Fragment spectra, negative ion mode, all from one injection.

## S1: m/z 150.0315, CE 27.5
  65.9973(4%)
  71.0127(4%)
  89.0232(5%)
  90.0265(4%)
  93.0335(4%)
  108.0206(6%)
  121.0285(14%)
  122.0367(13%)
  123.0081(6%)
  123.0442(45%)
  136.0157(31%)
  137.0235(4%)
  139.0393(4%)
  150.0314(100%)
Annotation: Likely formula C6H5N3O2 ([M-H]-, ion C6H4N3O2-).
Annotated peaks: 150.0314 C6H4N3O2- precursor; 123.0081 C4HN3O2-•; 122.0367 C5H4N3O-; 121.0285 C5H3N3O-•; 108.0206 C4H2N3O-

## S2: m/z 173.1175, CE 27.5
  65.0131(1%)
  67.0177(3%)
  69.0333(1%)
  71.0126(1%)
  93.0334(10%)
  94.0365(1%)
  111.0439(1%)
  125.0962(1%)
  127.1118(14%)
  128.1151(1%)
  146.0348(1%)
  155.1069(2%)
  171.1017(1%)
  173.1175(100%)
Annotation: Losses from the precursor: H2O to 155.1069, CH2O2 to 127.1118. No formula scored well. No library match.

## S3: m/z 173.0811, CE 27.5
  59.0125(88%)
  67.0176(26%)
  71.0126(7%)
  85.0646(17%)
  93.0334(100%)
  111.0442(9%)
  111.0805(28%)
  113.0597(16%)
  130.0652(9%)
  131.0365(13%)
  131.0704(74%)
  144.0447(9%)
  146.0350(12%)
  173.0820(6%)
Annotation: Losses from the precursor: C2H2O to 131.0704, C2H4O2 to 113.0597. No formula scored well. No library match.

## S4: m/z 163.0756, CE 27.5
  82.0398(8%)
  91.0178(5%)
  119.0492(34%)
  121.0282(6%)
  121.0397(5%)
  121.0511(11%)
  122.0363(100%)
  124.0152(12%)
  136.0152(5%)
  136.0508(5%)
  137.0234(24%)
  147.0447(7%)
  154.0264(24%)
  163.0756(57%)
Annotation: Small ions: 122.0363 C5H4N3O-. No formula scored well. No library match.

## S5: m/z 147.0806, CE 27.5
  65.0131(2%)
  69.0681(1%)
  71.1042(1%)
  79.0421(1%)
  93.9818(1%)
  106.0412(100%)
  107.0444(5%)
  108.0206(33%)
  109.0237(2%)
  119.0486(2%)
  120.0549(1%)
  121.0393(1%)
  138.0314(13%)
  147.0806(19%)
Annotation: Small ions: 106.0412 C5H4N3-. No formula scored well. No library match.

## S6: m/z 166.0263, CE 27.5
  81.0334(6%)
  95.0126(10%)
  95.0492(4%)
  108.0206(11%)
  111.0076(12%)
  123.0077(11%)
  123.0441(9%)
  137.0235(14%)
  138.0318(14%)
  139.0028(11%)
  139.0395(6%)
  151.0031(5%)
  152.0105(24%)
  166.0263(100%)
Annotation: Losses from the precursor: CO to 138.0318. Small ions: 108.0206 C4H2N3O-. No formula scored well. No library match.

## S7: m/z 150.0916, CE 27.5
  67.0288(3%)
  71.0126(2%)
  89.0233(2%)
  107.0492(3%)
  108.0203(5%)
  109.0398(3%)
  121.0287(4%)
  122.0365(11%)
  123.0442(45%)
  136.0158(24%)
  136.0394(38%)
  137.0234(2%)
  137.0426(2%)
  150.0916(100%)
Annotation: No formula scored well. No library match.

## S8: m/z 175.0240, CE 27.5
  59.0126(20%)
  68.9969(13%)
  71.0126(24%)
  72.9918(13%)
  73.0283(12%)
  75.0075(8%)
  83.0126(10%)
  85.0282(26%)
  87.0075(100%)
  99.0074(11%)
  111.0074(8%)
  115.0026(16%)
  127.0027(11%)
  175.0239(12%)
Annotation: Tentative composition C6H7O6-.

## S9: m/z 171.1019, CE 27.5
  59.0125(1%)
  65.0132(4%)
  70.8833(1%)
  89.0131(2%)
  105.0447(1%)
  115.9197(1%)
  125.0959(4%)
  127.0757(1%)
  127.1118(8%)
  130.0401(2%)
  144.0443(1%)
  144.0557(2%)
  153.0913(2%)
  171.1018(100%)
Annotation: Losses from the precursor: H2O to 153.0913, CO2 to 127.1118, CH2O2 to 125.0959. No formula scored well. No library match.

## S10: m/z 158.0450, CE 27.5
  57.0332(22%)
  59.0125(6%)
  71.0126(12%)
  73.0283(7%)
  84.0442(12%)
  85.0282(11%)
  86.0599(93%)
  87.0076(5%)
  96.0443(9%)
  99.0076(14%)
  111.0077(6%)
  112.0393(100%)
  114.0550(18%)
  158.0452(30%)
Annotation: Losses from the precursor: CO2 to 114.0550, CH2O2 to 112.0393, C2H2O3 to 84.0442. No formula scored well. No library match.

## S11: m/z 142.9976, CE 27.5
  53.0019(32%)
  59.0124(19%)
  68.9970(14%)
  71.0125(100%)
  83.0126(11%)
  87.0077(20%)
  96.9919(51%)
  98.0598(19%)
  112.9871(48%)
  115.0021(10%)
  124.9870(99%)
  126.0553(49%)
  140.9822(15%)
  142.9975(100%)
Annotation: Losses from the precursor: H2O to 124.9870, CH2O to 112.9871, CH2O2 to 96.9919, C2H2O3 to 68.9970. No formula scored well. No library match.

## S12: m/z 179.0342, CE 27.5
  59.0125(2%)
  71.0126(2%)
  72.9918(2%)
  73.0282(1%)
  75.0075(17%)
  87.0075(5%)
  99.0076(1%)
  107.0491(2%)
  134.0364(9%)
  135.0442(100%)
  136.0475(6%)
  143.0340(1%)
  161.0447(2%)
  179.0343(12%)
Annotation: Ion formula C9H7O4-; adduct and structure open.

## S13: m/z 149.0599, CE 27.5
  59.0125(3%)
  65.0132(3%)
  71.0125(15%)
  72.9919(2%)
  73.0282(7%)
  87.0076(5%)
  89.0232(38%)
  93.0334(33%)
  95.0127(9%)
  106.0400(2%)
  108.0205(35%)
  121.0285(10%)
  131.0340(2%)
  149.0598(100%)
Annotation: Losses from the precursor: C2H4 to 121.0285, C6H6 to 71.0125. Small ions: 108.0205 C4H2N3O-. No formula scored well. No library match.

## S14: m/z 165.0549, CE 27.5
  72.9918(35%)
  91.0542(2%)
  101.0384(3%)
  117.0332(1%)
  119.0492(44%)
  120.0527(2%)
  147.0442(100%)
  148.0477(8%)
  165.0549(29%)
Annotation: Losses from the precursor: H2O to 147.0442, CH2O2 to 119.0492. No formula scored well. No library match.

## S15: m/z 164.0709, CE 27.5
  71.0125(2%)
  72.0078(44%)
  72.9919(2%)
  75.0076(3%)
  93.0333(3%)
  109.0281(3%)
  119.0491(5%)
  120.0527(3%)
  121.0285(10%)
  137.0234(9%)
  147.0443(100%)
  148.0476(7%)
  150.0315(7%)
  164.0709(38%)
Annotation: Losses from the precursor: NH3 to 147.0443. No formula scored well. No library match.

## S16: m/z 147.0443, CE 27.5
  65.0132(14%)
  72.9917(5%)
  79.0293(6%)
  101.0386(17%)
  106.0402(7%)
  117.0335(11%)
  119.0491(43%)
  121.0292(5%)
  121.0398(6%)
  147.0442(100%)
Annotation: Losses from the precursor: CO to 119.0491, CH2O to 117.0335, CH2O2 to 101.0386. Small ions: 121.0292 C7H5O2-. No formula scored well. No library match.

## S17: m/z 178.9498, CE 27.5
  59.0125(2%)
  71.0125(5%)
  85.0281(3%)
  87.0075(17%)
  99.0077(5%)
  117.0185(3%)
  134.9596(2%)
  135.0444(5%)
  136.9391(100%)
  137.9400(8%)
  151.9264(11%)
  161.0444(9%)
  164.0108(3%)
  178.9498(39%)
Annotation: Likely inorganic or metal-containing ion.

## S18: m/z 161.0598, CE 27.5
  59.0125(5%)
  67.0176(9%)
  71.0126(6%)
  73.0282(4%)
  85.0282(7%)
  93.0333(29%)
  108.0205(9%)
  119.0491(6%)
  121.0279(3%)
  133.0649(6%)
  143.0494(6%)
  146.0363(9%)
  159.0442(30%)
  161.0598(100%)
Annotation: Losses from the precursor: H2O to 143.0494, CO to 133.0649, C2H2O to 119.0491. Small ions: 108.0205 C4H2N3O-. No formula scored well. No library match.

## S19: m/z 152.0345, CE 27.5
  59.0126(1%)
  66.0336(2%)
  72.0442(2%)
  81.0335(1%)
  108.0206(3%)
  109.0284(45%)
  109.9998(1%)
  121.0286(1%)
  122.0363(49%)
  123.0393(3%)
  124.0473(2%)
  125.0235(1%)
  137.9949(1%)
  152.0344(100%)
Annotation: Losses from the precursor: HNCO to 109.0284. Small ions: 122.0363 C5H4N3O-, 108.0206 C4H2N3O-. No formula scored well. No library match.

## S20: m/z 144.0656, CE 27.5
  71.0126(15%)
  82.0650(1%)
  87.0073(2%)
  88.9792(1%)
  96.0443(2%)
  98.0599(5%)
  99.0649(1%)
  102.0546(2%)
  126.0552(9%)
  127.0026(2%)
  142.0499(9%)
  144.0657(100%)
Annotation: Losses from the precursor: H2O to 126.0552, C2H2O to 102.0546, CH2O2 to 98.0599. No formula scored well. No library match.

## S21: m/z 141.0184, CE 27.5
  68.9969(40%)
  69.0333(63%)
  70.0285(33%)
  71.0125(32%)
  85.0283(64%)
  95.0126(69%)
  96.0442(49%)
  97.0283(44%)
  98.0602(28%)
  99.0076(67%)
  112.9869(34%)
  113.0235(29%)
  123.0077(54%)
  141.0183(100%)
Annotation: Losses from the precursor: H2O to 123.0077, C2H2O to 99.0076, CO2 to 97.0283, CH2O2 to 95.0126. No formula scored well. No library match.

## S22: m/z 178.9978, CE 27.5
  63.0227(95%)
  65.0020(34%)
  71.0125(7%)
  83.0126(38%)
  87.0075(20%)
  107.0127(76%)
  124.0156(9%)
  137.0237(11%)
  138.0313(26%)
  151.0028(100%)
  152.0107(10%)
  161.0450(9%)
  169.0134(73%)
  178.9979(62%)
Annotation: Losses from the precursor: CO to 151.0028. No formula scored well. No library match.

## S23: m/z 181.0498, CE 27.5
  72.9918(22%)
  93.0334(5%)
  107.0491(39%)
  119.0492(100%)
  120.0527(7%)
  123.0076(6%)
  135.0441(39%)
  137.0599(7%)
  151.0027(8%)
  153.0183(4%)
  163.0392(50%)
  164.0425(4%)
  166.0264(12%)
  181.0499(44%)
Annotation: Losses from the precursor: H2O to 163.0392, CH2O2 to 135.0441, C2H2O3 to 107.0491. Small ions: 166.0264 C6H4N3O3-. No formula scored well. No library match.

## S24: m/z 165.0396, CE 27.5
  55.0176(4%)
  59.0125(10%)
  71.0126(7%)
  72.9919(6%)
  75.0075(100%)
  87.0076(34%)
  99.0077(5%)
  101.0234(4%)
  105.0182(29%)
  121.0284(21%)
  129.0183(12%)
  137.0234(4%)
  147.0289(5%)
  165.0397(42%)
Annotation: Losses from the precursor: 2 H2O to 129.0183, C2H4O2 to 105.0182. No formula scored well. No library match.

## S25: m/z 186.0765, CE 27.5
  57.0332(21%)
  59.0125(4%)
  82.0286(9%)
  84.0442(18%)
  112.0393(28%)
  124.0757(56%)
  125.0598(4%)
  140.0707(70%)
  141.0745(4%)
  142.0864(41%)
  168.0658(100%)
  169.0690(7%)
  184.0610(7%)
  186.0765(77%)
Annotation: Losses from the precursor: H2O to 168.0658, CO2 to 142.0864, CH2O2 to 140.0707, C5H7NO3 to 57.0332. No formula scored well. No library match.

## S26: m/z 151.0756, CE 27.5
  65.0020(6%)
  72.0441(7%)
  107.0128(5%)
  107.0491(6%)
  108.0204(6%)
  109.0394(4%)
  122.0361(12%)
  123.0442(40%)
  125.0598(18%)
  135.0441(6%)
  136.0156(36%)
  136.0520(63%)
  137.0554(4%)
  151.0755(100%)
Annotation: Losses from the precursor: C2H4 to 123.0442. Small ions: 122.0361 C5H4N3O-, 108.0204 C4H2N3O-. No formula scored well. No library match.

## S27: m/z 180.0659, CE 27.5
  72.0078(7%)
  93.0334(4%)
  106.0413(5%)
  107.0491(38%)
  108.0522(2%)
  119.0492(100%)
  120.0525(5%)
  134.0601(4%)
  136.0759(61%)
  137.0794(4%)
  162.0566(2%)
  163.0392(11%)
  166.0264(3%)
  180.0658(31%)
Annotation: Losses from the precursor: NH3 to 163.0392, CO2 to 136.0759. No formula scored well. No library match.

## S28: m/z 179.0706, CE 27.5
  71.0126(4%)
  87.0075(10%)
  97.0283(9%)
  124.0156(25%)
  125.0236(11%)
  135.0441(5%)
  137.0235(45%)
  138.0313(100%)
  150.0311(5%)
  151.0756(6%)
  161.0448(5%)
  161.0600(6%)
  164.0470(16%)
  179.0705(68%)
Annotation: Losses from the precursor: C3H6 to 137.0235. Small ions: 138.0313 C5H4N3O2-. No formula scored well. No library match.

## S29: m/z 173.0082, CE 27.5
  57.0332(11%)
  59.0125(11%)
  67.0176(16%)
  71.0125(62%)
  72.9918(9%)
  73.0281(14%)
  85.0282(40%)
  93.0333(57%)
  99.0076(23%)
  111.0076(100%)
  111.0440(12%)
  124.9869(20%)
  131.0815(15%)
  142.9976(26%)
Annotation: Losses from the precursor: CH2O to 142.9976, C2H2O3 to 99.0076. No formula scored well. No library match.

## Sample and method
Study organism: Indigofera bungeana
Instrument: Q Exactive
Project: Reference metabolome of Indigofera bungeana, several tissues, redundant spectra removed
